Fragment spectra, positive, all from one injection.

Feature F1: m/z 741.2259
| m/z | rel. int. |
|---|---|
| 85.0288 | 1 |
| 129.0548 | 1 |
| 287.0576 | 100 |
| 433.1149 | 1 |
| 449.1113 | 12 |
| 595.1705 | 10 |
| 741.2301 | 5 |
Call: Composition C33H41O19+; not identified further. This scan alone may not settle the call.

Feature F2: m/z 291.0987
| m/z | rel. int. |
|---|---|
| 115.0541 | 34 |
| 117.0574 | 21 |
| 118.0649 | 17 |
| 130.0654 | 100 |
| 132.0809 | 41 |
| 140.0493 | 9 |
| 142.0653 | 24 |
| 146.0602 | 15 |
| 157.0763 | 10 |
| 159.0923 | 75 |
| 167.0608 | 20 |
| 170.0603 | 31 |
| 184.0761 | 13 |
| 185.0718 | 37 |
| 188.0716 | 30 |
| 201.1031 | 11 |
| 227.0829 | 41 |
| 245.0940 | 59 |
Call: Tentatively Malonyltryptophan, O=C(O)CC(=O)NC(Cc1c[nH]c2ccccc12)C(=O)O (C14H14N2O5, [M+H]+).
Structure candidates for C14H14N2O5 [M+H]+, most likely first: 67% Malonyltryptophan, O=C(O)CC(=O)NC(Cc1c[nH]c2ccccc12)C(=O)O; 33% something else
Assigned peaks: m/z 115.0541 C9H7+; m/z 117.0574 C8H7N+•; m/z 118.0649 C8H8N+; m/z 130.0654 C9H8N+; m/z 132.0809 C9H10N+; m/z 140.0493 C10H6N+; m/z 142.0653 C10H8N+; m/z 146.0602 C9H8NO+; m/z 157.0763 C10H9N2+; m/z 159.0923 C10H11N2+; m/z 167.0608 C11H7N2+; m/z 170.0603 C11H8NO+; m/z 184.0761 C12H10NO+; m/z 185.0718 C11H9N2O+; m/z 188.0716 C11H10NO2+; m/z 201.1031 C12H13N2O+; m/z 227.0829 C13H11N2O2+

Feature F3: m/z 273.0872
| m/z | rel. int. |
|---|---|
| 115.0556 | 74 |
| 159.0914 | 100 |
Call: Tentatively Malonyltryptophan, O=C(O)CC(=O)NC(Cc1c[nH]c2ccccc12)C(=O)O or a related isomer (C14H14N2O5, [M+H-H2O]+). This ion alone may not settle the call.
Assigned peaks: m/z 159.0914 C10H11N2+
